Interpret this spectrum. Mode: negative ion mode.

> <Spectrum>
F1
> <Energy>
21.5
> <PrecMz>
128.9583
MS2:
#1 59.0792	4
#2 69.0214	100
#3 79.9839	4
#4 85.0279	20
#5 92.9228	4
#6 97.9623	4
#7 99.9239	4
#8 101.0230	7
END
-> Likely inorganic or metal-containing ion. A better scan would help confirm this. (p = 0.78) The spectrum may be mixed. Eluted at 25.3 min.

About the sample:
Organism: Solanum lycopersicum
MS platform: Thermo Q Exactive Plus Orbitrap
Preparation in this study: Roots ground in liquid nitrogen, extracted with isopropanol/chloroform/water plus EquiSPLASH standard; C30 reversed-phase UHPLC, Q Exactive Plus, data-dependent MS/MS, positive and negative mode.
Strain: Moneymaker
Extract: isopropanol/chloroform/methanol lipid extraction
Material: roots
Method: C30 reversed phase, negative mode
Treatment: control (no waterlogging)
Dataset: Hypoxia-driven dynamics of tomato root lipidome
